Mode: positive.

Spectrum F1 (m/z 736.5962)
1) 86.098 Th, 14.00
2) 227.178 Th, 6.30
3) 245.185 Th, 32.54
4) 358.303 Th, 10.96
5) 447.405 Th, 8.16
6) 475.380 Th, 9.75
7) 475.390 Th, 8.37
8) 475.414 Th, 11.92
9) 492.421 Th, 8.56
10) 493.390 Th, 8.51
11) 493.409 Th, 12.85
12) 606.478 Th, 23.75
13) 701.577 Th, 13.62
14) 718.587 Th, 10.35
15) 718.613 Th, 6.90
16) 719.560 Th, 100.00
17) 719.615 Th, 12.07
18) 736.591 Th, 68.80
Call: Precursor loses H2O to 718.587. By mass alone: 86.098 C5H12N+. Observed at 592 s.

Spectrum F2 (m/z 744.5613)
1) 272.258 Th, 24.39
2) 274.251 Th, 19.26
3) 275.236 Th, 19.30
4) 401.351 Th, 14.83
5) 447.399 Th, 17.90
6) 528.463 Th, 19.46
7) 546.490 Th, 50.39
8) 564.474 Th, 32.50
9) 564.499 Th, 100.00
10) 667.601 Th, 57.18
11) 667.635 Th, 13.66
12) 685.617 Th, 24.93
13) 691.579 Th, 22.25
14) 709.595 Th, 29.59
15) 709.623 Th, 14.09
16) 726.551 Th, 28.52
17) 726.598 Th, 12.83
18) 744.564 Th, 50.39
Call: C41H78NO10+; most likely C41H77NO10 as [M+H]+. No structure assigned. Observed at 592 s.
Assigned peaks: 272.258 = C16H34NO2+ | 274.251 = C19H32N+ | 275.236 = C19H31O+ | 528.463 = C31H62NO5+ | 546.490 = C35H64NO3+ (loss of C6H14O7) | 564.474 = C38H62NO2+ (loss of C3H16O8) | 564.499 = C35H66NO4+ (loss of C6H12O6) | 726.551 = C41H76NO9+ (loss of H2O) | 744.564 = C41H78NO10+ precursor

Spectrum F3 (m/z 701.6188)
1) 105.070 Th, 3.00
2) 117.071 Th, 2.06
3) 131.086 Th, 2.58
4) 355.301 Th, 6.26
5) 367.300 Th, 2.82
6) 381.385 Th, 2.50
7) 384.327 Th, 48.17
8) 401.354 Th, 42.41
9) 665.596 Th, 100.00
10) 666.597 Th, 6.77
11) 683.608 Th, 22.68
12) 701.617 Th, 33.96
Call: [M+H]+ of C44H80N2O4; a weak lead is CCCCCCC(O)CCCCCCCCCCC(=O)NCc1cccc(CNC(=O)CCCCCCCCCCC(O)CCCCCC)c1 or something close to it. Observed at 593 s.
Ranked candidates for C44H80N2O4 [M+H]+: CCCCCCC(O)CCCCCCCCCCC(=O)NCc1cccc(CNC(=O)CCCCCCCCCCC(O)CCCCCC)c1: 55% | CCCCCCC(O)CCCCCCCCCCC(=O)NCc1ccc(CNC(=O)CCCCCCCCCCC(O)CCCCCC)cc1: 5% | none of these: 40%
Assigned peaks: 355.301 = C25H39O+ | 384.327 = C26H42NO+ | 401.354 = C26H45N2O+ | 665.596 = C44H77N2O2+ (loss of 2 H2O) | 683.608 = C44H79N2O3+ (loss of H2O) | 701.617 = C44H81N2O4+ precursor

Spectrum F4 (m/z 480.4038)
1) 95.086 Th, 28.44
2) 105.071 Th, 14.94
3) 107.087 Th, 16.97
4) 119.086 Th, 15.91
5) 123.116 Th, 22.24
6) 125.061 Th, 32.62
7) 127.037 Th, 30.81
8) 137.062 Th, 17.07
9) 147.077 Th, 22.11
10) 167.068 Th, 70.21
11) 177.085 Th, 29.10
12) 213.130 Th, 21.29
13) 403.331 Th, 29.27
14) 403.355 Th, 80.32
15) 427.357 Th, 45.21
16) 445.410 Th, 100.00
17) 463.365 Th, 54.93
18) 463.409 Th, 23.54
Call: Tentative composition C29H54NO4+. A better scan would help confirm this. Much of the strong signal is not assigned to this ion. Observed at 593 s.

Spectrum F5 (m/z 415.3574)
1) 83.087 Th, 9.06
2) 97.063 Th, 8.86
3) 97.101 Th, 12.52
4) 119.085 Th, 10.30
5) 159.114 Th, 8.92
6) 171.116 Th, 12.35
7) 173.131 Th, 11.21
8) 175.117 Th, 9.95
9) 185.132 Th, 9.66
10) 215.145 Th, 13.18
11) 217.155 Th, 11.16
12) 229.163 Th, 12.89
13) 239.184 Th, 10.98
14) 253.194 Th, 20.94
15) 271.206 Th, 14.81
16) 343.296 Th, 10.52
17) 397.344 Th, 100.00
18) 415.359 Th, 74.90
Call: Tentative composition C28H47O2+. Observed at 594 s.
Ranked candidates for C28H46O2 [M+H]+: ergosta-7,22-diene-3beta,6beta-diol, CC(C)C(C)C=CC(C)C1CCC2C3=CC(O)C4CC(O)CCC4(C)C3CCC21C: 7% | C=C(CCC(C)C1CCC2C3=CC(O)C4CC(O)CCC4(C)C3CCC21C)C(C)C: 6% | 5,6-epoxy-24(r)-methylcholesta-7,22-dien-3beta-ol, CC(C)C(C)C=CC(C)C1CCC2C3CC4OC45CC(O)CCC5(C)C3CCC12C: 5% | none of these: 82%
Assigned peaks: 83.087 = C6H11+ | 97.101 = C7H13+ | 119.085 = C9H11+ | 171.116 = C13H15+ | 173.131 = C13H17+ | 185.132 = C14H17+ | 215.145 = C15H19O+ | 271.206 = C19H27O+ (loss of C9H20O) | 397.344 = C28H45O+ (loss of H2O) | 415.359 = C28H47O2+ precursor

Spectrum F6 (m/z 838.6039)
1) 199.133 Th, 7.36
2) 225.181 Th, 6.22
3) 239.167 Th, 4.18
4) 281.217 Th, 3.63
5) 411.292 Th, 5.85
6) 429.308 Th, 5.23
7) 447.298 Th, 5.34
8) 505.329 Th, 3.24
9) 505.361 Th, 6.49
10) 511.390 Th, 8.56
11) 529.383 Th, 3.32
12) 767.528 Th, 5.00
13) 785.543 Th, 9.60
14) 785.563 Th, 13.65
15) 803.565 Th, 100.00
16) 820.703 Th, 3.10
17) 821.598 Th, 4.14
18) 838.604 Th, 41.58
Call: C47H84NO11+; most likely C47H80O11 as [M+NH4]+. No structure assigned. Observed at 594 s.
Assigned peaks: 199.133 = C11H19O3+ | 447.298 = C23H43O8+ | 767.528 = C43H75O11+ (loss of C4H9N) | 785.563 = C47H77O9+ (loss of 2 H2O + NH3) | 803.565 = C47H79O10+ (loss of H2O + NH3) | 838.604 = C47H84NO11+ precursor

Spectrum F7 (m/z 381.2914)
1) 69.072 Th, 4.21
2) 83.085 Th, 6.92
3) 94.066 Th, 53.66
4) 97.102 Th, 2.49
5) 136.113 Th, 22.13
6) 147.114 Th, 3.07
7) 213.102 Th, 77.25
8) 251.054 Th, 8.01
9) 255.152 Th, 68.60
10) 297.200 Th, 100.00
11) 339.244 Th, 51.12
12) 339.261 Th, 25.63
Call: Ion formula C25H37N2O+; adduct and structure open. Observed at 596 s.
Assigned peaks: 83.085 = C6H11+ | 94.066 = C6H8N+ | 136.113 = C9H14N+ | 213.102 = C13H13N2O+ (loss of C12H24) | 339.244 = C22H31N2O+ (loss of C3H6)

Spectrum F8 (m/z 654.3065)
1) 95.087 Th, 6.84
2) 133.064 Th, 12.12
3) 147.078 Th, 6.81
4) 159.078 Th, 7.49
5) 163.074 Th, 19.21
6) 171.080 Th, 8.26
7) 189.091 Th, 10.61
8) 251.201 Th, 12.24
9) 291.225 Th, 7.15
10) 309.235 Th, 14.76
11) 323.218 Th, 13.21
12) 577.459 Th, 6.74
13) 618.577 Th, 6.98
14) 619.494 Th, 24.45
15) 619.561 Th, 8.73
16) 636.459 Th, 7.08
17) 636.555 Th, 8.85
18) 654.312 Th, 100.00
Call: Tentative composition C39H44NO8+. A better scan would help confirm this. Observed at 596 s.

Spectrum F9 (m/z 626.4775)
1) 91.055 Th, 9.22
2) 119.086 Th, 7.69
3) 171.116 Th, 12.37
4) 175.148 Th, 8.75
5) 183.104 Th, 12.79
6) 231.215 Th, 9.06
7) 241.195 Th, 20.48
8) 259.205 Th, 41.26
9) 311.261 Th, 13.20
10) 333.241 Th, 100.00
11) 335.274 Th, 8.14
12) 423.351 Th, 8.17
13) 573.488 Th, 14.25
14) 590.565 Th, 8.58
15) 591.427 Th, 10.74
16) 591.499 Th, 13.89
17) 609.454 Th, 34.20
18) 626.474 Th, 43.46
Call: Tentative composition C39H64NO5+. Observed at 596 s.
Assigned peaks: 91.055 = C7H7+ | 119.086 = C9H11+ | 171.116 = C13H15+ | 175.148 = C13H19+ | 241.195 = C18H25+ | 259.205 = C18H27O+ | 333.241 = C21H33O3+ | 335.274 = C25H35+ | 609.454 = C39H61O5+ (loss of NH3) | 626.474 = C39H64NO5+ precursor

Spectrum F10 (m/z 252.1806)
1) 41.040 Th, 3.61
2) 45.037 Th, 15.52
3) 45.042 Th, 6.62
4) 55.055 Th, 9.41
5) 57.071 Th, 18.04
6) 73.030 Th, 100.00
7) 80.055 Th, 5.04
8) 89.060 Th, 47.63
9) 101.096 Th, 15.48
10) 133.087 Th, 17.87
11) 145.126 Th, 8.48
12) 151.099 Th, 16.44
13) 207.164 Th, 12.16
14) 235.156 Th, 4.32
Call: Tentatively 2-[2-(2-butoxyethoxy)ethoxy]ethyl formate, CCCCOCCOCCOCCOC=O (C11H22O5, [M+NH4]+). Observed at 598 s.
Ranked candidates for C11H22O5 [M+NH4]+: 2-[2-(2-butoxyethoxy)ethoxy]ethyl formate, CCCCOCCOCCOCCOC=O: 60% | none of these: 40%
Assigned peaks: 55.055 = C4H7+ (loss of C7H19NO5) | 57.071 = C4H9+ (loss of C7H17NO5) | 73.030 = C3H5O2+ (loss of C8H21NO3) | 89.060 = C4H9O2+ (loss of C7H17NO3) | 101.096 = C6H13O+ (loss of C5H13NO4) | 133.087 = C6H13O3+ (loss of C5H13NO2) | 235.156 = C11H23O5+ (loss of NH3)

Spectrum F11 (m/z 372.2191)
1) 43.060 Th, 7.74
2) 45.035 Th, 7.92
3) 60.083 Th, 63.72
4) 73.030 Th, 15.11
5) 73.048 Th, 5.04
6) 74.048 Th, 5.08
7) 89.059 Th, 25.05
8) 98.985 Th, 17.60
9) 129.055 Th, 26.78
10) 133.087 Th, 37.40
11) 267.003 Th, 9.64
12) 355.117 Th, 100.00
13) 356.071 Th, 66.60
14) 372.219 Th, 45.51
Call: Tentative composition C22H30NO4+. This ion alone may not settle the call. Much of the strong signal is not assigned to this ion. Observed at 598 s.

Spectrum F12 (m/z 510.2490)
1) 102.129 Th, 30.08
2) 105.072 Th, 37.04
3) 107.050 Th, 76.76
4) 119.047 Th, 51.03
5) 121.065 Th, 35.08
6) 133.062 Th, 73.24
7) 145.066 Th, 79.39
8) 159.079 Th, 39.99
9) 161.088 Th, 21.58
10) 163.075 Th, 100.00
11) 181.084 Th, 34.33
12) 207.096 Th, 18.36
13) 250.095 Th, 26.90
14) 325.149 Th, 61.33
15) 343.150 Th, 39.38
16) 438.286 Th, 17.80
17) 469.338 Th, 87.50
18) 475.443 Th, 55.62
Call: Ion formula C29H36NO7+; adduct and structure open. This ion alone may not settle the call. Observed at 599 s.

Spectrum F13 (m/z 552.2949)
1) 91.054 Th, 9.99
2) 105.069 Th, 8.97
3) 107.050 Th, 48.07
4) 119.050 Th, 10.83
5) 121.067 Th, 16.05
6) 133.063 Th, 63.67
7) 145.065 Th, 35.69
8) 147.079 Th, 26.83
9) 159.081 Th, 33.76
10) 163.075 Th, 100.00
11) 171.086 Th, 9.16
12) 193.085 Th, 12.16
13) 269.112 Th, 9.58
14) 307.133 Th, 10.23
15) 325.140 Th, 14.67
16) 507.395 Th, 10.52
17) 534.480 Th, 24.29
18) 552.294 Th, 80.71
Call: Tentative composition C32H42NO7+. A better scan would help confirm this. Observed at 599 s.
Assigned peaks: 91.054 = C7H7+ | 105.069 = C8H9+ | 107.050 = C7H7O+ | 119.050 = C8H7O+ | 133.063 = C9H9O+ | 145.065 = C10H9O+ | 147.079 = C10H11O+ | 159.081 = C11H11O+ | 163.075 = C10H11O2+ | 193.085 = C11H13O3+ | 307.133 = C20H19O3+ | 552.294 = C32H42NO7+ precursor

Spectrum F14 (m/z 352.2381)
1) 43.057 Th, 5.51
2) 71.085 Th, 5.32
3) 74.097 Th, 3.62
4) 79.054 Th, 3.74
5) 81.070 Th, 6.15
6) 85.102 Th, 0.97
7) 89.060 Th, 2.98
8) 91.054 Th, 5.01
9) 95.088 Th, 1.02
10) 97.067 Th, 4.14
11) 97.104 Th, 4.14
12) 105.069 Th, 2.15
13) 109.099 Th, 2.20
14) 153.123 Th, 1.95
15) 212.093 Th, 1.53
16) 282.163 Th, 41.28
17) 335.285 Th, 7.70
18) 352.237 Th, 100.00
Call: [M+H]+ of C22H29N3O, probably CCC(C)(C)c1cc(-n2nc3ccccc3n2)c(O)c(C(C)(C)CC)c1. Observed at 599 s.
Ranked candidates for C22H29N3O [M+H]+: CCC(C)(C)c1cc(-n2nc3ccccc3n2)c(O)c(C(C)(C)CC)c1: 77% | none of these: 23%
Assigned peaks: 71.085 = C5H11+ | 74.097 = C4H12N+ | 79.054 = C6H7+ | 81.070 = C6H9+ | 91.054 = C7H7+ | 105.069 = C8H9+ | 282.163 = C17H20N3O+ (loss of C5H10) | 352.237 = C22H30N3O+ precursor

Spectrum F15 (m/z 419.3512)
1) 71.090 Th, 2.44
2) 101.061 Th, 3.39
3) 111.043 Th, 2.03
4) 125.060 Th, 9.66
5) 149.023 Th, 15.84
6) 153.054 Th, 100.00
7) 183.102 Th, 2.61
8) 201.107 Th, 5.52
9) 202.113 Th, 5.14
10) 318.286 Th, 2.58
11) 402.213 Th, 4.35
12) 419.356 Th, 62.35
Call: C27H47O3+; most likely C27H46O3 as [M+H]+. No structure assigned. Observed at 599 s.
Ranked candidates for C27H46O3 [M+H]+: CCCCCCCCCCCCCCCCCCCCC1=CC(=O)C=C(OC)C1=O (in silico): 8% | COc1c(O)cc(O)cc1CCC(C)CCCC(C)CCCC(C)CCC=C(C)C: 4% | none of these: 88%
Assigned peaks: 125.060 = C7H9O2+ | 153.054 = C8H9O3+ | 419.356 = C27H47O3+ precursor

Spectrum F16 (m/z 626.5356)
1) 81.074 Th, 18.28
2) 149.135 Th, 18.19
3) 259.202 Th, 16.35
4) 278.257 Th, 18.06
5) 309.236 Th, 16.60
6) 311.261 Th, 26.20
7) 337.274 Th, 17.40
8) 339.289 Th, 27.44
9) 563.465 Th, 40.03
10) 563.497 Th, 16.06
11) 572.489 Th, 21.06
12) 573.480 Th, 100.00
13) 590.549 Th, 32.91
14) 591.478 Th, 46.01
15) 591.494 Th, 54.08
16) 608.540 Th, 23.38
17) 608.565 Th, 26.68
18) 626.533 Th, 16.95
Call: Tentative composition C37H72NO6+. Observed at 600 s.

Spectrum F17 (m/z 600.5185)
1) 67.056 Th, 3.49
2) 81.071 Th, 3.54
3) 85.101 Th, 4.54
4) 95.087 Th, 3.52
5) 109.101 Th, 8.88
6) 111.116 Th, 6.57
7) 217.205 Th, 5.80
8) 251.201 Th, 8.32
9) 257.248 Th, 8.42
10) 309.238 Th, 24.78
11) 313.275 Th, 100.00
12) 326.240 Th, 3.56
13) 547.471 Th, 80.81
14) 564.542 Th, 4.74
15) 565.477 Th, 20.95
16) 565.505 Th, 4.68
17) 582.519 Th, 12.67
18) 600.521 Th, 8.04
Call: Tentative composition C35H70NO6+. Observed at 601 s.
Assigned peaks: 85.101 = C6H13+ | 109.101 = C8H13+ | 111.116 = C8H15+ | 251.201 = C16H27O2+ | 257.248 = C16H33O2+ | 313.275 = C19H37O3+ | 547.471 = C35H63O4+ (loss of 2 H2O + NH3) | 600.521 = C35H70NO6+ precursor

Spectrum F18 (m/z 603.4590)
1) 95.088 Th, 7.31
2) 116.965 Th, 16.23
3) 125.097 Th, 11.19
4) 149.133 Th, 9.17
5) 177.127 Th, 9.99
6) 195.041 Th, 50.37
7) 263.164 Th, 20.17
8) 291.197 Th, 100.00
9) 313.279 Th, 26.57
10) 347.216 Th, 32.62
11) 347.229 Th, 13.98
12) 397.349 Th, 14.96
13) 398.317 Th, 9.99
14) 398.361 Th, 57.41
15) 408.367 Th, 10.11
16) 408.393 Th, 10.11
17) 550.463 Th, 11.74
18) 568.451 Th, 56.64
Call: Tentative composition C35H64NaO6+. Observed at 601 s.
Assigned peaks: 125.097 = C8H13O+ | 149.133 = C11H17+ | 291.197 = C18H27O3+

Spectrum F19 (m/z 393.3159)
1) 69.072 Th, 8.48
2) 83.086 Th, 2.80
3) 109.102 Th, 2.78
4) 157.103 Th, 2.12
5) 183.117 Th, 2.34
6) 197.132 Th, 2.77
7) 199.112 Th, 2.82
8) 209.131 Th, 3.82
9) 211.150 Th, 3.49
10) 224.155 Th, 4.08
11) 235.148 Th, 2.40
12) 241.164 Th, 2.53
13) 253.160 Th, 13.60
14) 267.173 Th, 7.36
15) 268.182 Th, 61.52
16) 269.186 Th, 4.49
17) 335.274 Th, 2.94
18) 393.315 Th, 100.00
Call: Tentatively Ergosta-4,6,8(14),22-tetraen-3-one, CC(C)C(C)C=CC(C)C1CCC2=C3C=CC4=CC(=O)CCC4(C)C3CCC21C (C28H40O, [M+H]+). Observed at 602 s.
Ranked candidates for C28H40O [M+H]+: Ergosta-4,6,8(14),22-tetraen-3-one, CC(C)C(C)C=CC(C)C1CCC2=C3C=CC4=CC(=O)CCC4(C)C3CCC21C: 66% | none of these: 34%
Assigned peaks: 83.086 = C6H11+ | 109.102 = C8H13+ | 197.132 = C15H17+ (loss of C13H24O) | 199.112 = C14H15O+ (loss of C14H26) | 209.131 = C16H17+ (loss of C12H24O) | 211.150 = C16H19+ (loss of C12H22O) | 253.160 = C18H21O+ (loss of C10H20) | 267.173 = C19H23O+ (loss of C9H18) | 335.274 = C25H35+ (loss of C3H6O) | 393.315 = C28H41O+ precursor

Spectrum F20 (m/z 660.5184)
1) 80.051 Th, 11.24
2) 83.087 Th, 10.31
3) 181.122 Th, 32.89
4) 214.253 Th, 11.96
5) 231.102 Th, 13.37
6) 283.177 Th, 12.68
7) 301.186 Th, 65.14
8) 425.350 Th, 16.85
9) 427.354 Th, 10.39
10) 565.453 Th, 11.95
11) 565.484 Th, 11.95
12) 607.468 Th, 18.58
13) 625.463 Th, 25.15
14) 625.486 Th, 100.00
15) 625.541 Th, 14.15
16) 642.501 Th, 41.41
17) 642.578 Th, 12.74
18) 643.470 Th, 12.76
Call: Tentative composition C40H70NO6+. Observed at 602 s.
Assigned peaks: 181.122 = C11H17O2+ | 214.253 = C14H32N+ | 231.102 = C14H15O3+ | 427.354 = C29H47O2+ | 565.484 = C35H65O5+ (loss of C5H5NO) | 607.468 = C40H63O4+ (loss of 2 H2O + NH3) | 625.486 = C40H65O5+ (loss of H2O + NH3)

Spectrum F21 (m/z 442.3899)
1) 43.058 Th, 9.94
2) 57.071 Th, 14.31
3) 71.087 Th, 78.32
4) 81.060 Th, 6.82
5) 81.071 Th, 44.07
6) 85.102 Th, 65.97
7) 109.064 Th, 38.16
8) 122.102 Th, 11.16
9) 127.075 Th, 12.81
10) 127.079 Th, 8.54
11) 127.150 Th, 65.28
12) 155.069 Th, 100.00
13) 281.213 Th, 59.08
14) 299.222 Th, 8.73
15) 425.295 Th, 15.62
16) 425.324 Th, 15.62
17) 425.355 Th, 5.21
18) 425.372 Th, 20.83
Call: Ion formula C26H52NO4+; adduct and structure open. Observed at 603 s.
Assigned peaks: 57.071 = C4H9+ | 71.087 = C5H11+ | 81.071 = C6H9+ | 85.102 = C6H13+ | 109.064 = C7H9O+ | 127.075 = C7H11O2+ | 127.150 = C9H19+ | 299.222 = C17H31O4+ (loss of C9H21N)

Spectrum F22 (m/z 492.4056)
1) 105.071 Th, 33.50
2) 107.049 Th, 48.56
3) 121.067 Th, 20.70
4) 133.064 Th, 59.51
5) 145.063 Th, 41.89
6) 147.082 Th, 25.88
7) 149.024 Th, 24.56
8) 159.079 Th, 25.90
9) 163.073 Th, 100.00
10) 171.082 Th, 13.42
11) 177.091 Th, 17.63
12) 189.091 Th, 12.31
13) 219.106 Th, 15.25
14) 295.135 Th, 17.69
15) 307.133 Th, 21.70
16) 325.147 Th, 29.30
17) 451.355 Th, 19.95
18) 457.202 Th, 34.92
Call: Tentative composition C28H55NNaO4+. This ion alone may not settle the call. Observed at 603 s.
Assigned peaks: 105.071 = C8H9+ | 107.049 = C7H7O+ | 163.073 = C8H12NaO2+ | 177.091 = C11H13O2+

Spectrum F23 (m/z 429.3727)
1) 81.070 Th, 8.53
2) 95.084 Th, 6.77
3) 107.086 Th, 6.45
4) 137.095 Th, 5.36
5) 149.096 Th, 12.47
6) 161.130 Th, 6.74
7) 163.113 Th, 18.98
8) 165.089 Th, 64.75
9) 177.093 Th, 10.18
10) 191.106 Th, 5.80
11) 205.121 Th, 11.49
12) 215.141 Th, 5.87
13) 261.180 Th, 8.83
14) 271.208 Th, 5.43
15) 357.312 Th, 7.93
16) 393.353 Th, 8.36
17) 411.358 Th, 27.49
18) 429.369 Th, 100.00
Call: C29H49O2+; most likely C29H48O2 as [M+H]+. No structure assigned. Observed at 603 s.

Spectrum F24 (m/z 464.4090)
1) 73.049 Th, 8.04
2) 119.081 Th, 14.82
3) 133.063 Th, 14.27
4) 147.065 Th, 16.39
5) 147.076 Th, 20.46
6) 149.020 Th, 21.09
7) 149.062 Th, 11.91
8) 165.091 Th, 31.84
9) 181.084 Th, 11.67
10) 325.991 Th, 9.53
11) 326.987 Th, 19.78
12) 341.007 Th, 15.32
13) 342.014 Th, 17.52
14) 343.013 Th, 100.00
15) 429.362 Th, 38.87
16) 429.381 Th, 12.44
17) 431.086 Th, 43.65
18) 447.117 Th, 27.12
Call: Tentative composition C29H54NO3+. This ion alone may not settle the call. Much of the strong signal is not assigned to this ion. Observed at 604 s.

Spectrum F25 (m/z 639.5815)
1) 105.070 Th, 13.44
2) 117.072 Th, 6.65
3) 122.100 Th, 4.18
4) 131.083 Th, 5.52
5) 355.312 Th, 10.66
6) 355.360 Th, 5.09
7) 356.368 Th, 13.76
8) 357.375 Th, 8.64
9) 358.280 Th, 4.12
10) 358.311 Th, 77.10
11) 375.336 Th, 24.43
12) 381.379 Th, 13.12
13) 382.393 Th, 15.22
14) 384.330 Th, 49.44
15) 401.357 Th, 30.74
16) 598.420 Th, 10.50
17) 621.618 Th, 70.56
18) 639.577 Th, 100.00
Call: Tentative composition C42H75N2O2+. This ion alone may not settle the call. Observed at 604 s.
Assigned peaks: 105.070 = C8H9+ | 355.312 = C24H39N2+ | 355.360 = C23H47O2+ | 357.375 = C23H49O2+ | 358.311 = C24H40NO+ | 375.336 = C24H43N2O+ | 384.330 = C26H42NO+ | 401.357 = C26H45N2O+ | 639.577 = C42H75N2O2+ precursor

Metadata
Source given for the study: unidentified soil organisms
MS platform: TripleTOF 5600
Method: positive mode, TripleTOF 5600
Material: soil
Dataset: Nitrogen deposition soil samples
